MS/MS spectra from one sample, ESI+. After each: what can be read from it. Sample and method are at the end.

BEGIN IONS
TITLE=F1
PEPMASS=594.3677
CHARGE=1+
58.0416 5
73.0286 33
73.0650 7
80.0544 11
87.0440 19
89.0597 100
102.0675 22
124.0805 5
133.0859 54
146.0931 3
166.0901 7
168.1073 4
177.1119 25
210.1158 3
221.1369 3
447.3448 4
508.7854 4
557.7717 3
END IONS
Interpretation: Tentative composition C25H56NO14+. Retention 6.6 min.
Assigned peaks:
  73.0286 C3H5O2+
  73.0650 C4H9O+
  87.0440 C4H7O2+
  89.0597 C4H9O2+
  133.0859 C6H13O3+
  177.1119 C8H17O4+
Candidates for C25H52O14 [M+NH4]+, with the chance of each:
  OCCOCCOCCOCCOCCOCCOCOCCOCCOCCOCCOCCOCCO (in silico), p=11%
  not listed, p=89%

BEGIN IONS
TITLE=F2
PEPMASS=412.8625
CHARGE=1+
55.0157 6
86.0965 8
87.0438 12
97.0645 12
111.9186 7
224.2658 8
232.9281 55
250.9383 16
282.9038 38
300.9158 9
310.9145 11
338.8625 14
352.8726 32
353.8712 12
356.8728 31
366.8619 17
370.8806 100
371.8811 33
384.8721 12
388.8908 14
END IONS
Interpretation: Reads as inorganic or metal-containing ion. Retention 4.1 min.

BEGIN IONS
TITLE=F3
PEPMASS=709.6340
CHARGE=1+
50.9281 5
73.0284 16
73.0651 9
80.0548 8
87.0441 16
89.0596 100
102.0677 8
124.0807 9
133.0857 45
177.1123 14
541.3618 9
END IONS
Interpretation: Tentative composition C44H85O6+. Retention 5.3 min.
Assigned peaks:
  73.0284 C3H5O2+
  73.0651 C4H9O+
  87.0441 C4H7O2+

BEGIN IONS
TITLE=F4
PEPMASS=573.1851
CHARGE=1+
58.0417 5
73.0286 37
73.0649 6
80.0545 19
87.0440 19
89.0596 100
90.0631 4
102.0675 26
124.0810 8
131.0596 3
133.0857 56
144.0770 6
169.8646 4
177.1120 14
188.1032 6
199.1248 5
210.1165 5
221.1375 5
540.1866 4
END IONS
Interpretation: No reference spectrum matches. No formula scored well. By mass alone: 89.0596 C4H9O2+, 87.0440 C4H7O2+, 73.0649 C4H9O+, 73.0286 C3H5O2+. Retention 5.4 min.

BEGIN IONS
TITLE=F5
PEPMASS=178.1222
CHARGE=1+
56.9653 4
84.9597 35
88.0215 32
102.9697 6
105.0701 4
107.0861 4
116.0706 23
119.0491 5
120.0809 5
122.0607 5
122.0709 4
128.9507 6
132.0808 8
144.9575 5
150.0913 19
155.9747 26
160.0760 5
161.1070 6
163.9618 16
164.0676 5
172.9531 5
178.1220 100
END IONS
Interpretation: Tentative composition C11H16NO+. Retention 6.2 min.

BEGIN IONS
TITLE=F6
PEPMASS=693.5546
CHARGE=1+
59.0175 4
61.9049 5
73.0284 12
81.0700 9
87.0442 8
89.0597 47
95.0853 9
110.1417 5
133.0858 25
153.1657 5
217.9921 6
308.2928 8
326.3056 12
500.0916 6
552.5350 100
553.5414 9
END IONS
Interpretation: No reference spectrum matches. No formula scored well. Neutral losses: C2H8NO4P to 552.5350. By mass alone: 95.0853 C7H11+, 89.0597 C4H9O2+, 87.0442 C4H7O2+, 81.0700 C6H9+, 73.0284 C3H5O2+. Retention 6.6 min.

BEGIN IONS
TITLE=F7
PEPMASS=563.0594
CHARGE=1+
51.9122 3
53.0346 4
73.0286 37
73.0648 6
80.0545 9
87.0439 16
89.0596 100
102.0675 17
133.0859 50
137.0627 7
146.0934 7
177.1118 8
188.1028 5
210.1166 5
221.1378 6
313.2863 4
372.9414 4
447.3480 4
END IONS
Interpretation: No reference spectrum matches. No formula scored well. By mass alone: 133.0859 C6H13O3+, 89.0596 C4H9O2+, 87.0439 C4H7O2+, 73.0648 C4H9O+, 73.0286 C3H5O2+. Retention 5.2 min.

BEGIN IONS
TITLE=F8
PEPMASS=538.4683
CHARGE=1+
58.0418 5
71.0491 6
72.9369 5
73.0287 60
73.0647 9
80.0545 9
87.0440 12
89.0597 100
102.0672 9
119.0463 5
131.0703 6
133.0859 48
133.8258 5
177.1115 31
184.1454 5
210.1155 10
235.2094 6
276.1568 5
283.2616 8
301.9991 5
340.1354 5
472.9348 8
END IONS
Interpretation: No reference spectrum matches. No formula scored well. By mass alone: 133.0859 C6H13O3+, 131.0703 C6H11O3+, 89.0597 C4H9O2+, 87.0440 C4H7O2+, 73.0647 C4H9O+, 73.0287 C3H5O2+, 71.0491 C4H7O+. Retention 4.7 min.

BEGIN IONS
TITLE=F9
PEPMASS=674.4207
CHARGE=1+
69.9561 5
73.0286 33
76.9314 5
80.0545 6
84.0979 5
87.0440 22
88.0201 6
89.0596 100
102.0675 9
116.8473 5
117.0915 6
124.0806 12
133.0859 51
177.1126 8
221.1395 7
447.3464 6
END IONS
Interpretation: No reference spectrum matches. No formula scored well. By mass alone: 133.0859 C6H13O3+, 117.0915 C6H13O2+, 89.0596 C4H9O2+, 87.0440 C4H7O2+, 73.0286 C3H5O2+. Retention 7.0 min.

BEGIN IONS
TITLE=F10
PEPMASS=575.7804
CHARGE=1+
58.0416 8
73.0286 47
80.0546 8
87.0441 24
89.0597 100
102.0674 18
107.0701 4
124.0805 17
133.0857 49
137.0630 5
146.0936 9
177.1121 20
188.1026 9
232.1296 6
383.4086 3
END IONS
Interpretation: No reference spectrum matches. No formula scored well. By mass alone: 89.0597 C4H9O2+, 87.0441 C4H7O2+, 73.0286 C3H5O2+. Retention 5.4 min.

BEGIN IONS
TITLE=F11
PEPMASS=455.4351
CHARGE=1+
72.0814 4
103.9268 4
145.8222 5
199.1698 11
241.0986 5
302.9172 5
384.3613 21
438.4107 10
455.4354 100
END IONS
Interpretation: Tentative composition C31H55N2+. A better scan would help confirm this. Retention 5.9 min.
Assigned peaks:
  72.0814 C4H10N+
  384.3613 C27H46N+
  438.4107 C31H52N+
  455.4354 C31H55N2+ precursor

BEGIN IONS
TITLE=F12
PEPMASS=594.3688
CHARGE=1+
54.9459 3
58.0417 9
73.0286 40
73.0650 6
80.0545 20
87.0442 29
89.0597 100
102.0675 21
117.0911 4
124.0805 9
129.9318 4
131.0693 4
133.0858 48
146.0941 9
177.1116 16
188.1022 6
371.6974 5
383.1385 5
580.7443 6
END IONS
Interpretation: Tentative composition C25H56NO14+. Retention 7.1 min.
Assigned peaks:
  73.0286 C3H5O2+
  73.0650 C4H9O+
  87.0442 C4H7O2+
  89.0597 C4H9O2+
  131.0693 C6H11O3+
  133.0858 C6H13O3+
  177.1116 C8H17O4+
Candidates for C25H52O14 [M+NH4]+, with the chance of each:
  OCCOCCOCCOCCOCCOCCOCOCCOCCOCCOCCOCCOCCO (in silico), p=11%
  not listed, p=89%

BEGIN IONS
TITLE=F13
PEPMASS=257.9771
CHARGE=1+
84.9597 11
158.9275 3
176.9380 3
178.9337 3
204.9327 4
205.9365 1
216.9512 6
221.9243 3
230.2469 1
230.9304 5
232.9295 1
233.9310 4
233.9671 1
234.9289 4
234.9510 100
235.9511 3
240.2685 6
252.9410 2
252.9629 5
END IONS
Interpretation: Reads as inorganic or metal-containing ion. Retention 5.1 min.

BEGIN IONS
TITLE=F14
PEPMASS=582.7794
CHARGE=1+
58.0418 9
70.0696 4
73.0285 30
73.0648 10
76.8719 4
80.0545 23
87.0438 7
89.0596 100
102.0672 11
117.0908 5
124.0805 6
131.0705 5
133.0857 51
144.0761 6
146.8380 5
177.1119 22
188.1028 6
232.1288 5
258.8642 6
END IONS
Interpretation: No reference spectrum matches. No formula scored well. By mass alone: 144.0761 C5H10N3O2+, 89.0596 C4H9O2+, 87.0438 C4H7O2+, 73.0648 C4H9O+, 73.0285 C3H5O2+. Retention 6.1 min.

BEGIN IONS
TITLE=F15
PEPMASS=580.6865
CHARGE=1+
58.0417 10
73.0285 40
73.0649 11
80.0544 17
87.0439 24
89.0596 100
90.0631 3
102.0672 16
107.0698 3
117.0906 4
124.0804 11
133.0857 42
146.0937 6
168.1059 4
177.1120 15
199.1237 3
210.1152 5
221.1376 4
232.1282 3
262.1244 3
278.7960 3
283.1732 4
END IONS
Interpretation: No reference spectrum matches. No formula scored well. By mass alone: 89.0596 C4H9O2+, 87.0439 C4H7O2+, 73.0649 C4H9O+, 73.0285 C3H5O2+. Retention 5.2 min.

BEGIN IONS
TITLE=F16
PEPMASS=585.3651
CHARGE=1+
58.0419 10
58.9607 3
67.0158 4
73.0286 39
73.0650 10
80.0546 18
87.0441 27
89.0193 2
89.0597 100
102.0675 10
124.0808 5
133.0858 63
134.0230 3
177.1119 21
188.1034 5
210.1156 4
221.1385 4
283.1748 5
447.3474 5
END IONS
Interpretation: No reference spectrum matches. Candidate ion formulas, none certain: C30H54N2O7P+ (83% of fragment height). By mass alone: 133.0858 C6H13O3+, 89.0597 C4H9O2+, 87.0441 C4H7O2+, 73.0650 C4H9O+, 73.0286 C3H5O2+. Retention 4.8 min.

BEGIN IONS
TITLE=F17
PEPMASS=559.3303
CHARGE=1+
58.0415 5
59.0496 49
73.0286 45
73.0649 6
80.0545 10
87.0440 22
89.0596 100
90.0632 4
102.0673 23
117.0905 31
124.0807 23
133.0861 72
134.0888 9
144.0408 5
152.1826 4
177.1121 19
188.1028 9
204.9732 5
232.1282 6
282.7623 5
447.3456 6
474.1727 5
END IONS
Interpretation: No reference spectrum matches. No formula scored well. By mass alone: 133.0861 C6H13O3+, 89.0596 C4H9O2+, 87.0440 C4H7O2+, 73.0649 C4H9O+, 73.0286 C3H5O2+, 59.0496 C3H7O+. Retention 4.8 min.

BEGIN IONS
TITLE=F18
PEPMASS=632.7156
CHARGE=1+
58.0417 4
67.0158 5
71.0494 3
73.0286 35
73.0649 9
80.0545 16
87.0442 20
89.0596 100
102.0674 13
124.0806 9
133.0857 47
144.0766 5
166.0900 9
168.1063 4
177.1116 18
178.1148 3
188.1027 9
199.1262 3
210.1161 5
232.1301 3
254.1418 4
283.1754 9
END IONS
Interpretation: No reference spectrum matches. No formula scored well. By mass alone: 89.0596 C4H9O2+, 87.0442 C4H7O2+, 73.0649 C4H9O+, 73.0286 C3H5O2+. Retention 5.6 min.

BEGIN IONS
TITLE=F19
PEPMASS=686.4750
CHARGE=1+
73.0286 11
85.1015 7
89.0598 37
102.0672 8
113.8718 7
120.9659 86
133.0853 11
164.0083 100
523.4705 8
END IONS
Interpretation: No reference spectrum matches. No formula scored well. By mass alone: 89.0598 C4H9O2+, 85.1015 C6H13+, 73.0286 C3H5O2+. Retention 6.7 min.

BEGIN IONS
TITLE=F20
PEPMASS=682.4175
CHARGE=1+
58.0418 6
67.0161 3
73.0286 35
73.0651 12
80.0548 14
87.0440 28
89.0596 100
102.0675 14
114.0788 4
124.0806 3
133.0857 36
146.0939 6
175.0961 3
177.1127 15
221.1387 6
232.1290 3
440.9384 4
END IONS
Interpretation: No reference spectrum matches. No formula scored well. By mass alone: 89.0596 C4H9O2+, 87.0440 C4H7O2+, 73.0651 C4H9O+, 73.0286 C3H5O2+. Retention 4.8 min.

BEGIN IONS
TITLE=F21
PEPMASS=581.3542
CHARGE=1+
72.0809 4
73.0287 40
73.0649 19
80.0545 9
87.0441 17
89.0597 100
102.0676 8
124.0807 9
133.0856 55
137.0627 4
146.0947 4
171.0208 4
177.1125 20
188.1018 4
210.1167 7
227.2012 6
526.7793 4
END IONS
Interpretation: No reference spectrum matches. No formula scored well. By mass alone: 89.0597 C4H9O2+, 87.0441 C4H7O2+, 73.0649 C4H9O+, 73.0287 C3H5O2+. Retention 6.1 min.

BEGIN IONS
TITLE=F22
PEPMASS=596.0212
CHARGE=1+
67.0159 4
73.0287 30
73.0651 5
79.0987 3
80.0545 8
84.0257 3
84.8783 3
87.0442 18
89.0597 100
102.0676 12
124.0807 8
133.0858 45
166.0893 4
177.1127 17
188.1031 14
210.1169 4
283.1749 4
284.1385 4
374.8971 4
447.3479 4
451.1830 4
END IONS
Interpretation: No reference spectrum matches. No formula scored well. By mass alone: 133.0858 C6H13O3+, 89.0597 C4H9O2+, 87.0442 C4H7O2+, 73.0651 C4H9O+, 73.0287 C3H5O2+. Retention 6.6 min.

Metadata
Mass spectrometer: Q Exactive
Study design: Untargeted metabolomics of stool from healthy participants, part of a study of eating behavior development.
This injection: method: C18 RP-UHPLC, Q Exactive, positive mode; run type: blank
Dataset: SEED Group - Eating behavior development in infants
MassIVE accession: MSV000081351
